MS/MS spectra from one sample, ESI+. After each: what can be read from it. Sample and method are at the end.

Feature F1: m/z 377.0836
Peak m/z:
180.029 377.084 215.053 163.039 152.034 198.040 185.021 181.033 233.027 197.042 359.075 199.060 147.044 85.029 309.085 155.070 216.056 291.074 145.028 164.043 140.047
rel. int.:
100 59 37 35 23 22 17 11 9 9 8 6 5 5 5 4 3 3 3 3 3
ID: Tentative composition C16H18NaO9+. Eluted at 1.0 min.

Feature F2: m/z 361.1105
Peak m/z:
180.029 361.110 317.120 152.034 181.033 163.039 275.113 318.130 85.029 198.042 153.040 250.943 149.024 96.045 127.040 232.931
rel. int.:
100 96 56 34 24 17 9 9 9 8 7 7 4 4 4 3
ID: Tentative composition C13H22NaO10+. A better scan would help confirm this. Eluted at 1.0 min.

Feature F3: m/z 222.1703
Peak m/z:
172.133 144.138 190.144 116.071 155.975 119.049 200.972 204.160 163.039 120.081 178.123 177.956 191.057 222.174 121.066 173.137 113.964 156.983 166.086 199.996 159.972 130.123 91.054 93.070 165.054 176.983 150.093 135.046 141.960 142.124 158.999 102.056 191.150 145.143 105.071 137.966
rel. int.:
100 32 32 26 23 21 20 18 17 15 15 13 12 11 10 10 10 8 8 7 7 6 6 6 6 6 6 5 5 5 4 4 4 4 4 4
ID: Tentative composition C10H24NO4+. This ion alone may not settle the call. (p = 0.62). Eluted at 1.0 min.
Fragment ions: 91.054 C7H7+; 93.070 C7H9+; 172.133 C9H18NO2+; 190.144 C9H20NO3+; 204.160 C10H22NO3+

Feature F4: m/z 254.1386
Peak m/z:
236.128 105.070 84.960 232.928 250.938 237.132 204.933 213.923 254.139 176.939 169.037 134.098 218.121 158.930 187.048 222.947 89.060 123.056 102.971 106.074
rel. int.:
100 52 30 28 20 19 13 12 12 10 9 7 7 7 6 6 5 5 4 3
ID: Likely formula C13H19NO4 ([M+H]+, ion C13H20NO4+). (p = 0.90). Eluted at 1.0 min.
Fragment ions: 89.060 C4H9O2+; 105.070 C8H9+; 236.128 C13H18NO3+; 254.139 C13H20NO4+ precursor

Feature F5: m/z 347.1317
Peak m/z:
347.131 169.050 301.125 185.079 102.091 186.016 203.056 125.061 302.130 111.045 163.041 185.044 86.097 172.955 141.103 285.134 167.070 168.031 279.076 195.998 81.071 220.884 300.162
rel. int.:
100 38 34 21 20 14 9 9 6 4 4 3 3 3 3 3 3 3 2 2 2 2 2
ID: Likely formula C13H24O9 ([M+Na]+, ion C13H24NaO9+). A better scan would help confirm this. (p = 0.92). Eluted at 1.0 min.
Fragment ions: 111.045 C6H7O2+; 167.070 C9H11O3+; 169.050 C8H9O4+; 185.044 C8H9O5+; 185.079 C7H14NaO4+; 186.016 C7H6O6+•; 301.125 C12H22NaO7+; 347.131 C13H24NaO9+ precursor

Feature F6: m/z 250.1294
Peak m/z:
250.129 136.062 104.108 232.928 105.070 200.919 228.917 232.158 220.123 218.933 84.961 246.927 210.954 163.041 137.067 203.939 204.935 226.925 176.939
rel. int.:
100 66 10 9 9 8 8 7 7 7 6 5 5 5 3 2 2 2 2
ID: Small ions: 136.062 C5H6N5+. Eluted at 1.0 min.

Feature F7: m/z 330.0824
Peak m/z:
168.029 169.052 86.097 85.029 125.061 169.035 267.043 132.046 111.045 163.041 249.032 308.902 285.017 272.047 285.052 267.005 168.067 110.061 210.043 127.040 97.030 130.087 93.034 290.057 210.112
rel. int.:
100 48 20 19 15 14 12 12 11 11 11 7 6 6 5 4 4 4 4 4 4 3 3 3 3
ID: Tentative composition C13H16NO9+. (p = 0.65). Eluted at 1.0 min.
Fragment ions: 85.029 C4H5O2+; 86.097 C5H12N+; 168.029 C7H6NO4+; 169.052 C11H7NO+•

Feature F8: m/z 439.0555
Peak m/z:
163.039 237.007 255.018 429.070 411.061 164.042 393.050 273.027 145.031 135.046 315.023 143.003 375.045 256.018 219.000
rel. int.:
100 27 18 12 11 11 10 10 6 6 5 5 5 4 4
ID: Probably not a sample metabolite as such: calcium adduct ion, CaC17H19O11+. (p = 0.75). Eluted at 1.0 min.

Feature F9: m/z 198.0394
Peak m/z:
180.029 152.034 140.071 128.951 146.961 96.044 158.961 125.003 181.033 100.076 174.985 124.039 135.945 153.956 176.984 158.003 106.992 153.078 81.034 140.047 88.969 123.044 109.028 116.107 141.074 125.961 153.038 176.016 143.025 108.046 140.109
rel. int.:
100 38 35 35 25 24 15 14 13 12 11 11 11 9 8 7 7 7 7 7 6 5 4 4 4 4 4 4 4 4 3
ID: Likely formula C8H7NO5 ([M+H]+, ion C8H8NO5+). (p = 0.86). Eluted at 1.0 min.
Fragment ions: 81.034 C5H5O+; 96.044 C5H6NO+; 109.028 C6H5O2+; 123.044 C7H7O2+; 124.039 C6H6NO2+; 152.034 C7H6NO3+; 180.029 C8H6NO4+

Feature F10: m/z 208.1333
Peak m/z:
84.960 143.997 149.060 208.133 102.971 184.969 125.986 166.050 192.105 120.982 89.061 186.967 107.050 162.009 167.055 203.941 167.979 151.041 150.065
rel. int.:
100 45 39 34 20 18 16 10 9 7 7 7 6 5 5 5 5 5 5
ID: Tentative composition C12H18NO2+. Some main peaks are unassigned, so the spectrum may be mixed. Eluted at 1.1 min.

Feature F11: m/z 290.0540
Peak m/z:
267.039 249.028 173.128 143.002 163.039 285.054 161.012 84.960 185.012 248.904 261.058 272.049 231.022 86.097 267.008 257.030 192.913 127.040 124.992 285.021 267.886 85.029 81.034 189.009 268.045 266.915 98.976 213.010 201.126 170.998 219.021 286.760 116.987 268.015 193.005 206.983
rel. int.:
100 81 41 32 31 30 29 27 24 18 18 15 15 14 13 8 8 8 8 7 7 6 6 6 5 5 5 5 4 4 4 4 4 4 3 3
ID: Probably not a sample metabolite as such: calcium adduct ion, CaC10H15N2O4Na+. (p = 0.55). Eluted at 1.1 min.

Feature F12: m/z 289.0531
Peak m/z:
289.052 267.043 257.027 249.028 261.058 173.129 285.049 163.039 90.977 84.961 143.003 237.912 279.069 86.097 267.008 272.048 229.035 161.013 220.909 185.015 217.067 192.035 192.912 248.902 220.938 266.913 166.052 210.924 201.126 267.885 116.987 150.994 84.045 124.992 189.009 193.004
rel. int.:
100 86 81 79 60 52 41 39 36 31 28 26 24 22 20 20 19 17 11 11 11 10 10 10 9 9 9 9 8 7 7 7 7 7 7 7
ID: Probably not a sample metabolite as such: iron adduct ion, FeC11H20NO2Cl+. (p = 0.84). Eluted at 1.1 min.

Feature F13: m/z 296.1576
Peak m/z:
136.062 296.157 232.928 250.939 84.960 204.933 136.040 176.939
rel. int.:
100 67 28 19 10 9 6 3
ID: Tentative composition C12H23N3NaO4+. This ion alone may not settle the call. Eluted at 1.1 min.

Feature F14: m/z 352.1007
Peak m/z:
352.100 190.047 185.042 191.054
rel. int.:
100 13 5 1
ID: Likely formula C14H19NO8 ([M+Na]+, ion C14H19NNaO8+). (p = 0.71). Eluted at 1.1 min.
Fragment ions: 185.042 C6H10NaO5+; 190.047 C8H9NNaO3+; 352.100 C14H19NNaO8+ precursor
Ranked candidates for C14H19NO8 [M+Na]+: Lithospermoside, N#CC=C1C=CC(O)C(O)C1OC1OC(CO)C(O)C(O)C1O (0.10); other (0.90)

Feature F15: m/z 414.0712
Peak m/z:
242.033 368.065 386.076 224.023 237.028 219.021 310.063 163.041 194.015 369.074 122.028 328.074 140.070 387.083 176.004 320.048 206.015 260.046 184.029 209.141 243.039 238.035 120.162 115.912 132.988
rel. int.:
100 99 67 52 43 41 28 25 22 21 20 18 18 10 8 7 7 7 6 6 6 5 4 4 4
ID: Precursor loses CO to 386.076, CH2O2 to 368.065. Eluted at 1.1 min.

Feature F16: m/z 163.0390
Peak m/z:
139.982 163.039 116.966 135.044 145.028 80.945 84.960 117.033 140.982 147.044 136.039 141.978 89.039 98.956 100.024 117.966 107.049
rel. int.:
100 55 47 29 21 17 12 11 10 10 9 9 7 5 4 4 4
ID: Tentative composition C9H7O3+. Some main peaks are unassigned, so the spectrum may be mixed. Eluted at 1.2 min.

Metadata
Organism: Zea mays with Bacillus subtilis
MS platform: Q-Exactive
Study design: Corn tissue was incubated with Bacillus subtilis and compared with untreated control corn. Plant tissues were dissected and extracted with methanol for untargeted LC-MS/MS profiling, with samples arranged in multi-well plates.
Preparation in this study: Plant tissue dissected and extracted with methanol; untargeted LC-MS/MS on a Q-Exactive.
Material: corn plant tissue
Treatment: Bacillus subtilis inoculation
Extract: methanol
Title: Corn-Bacillus Interaction V
Keywords: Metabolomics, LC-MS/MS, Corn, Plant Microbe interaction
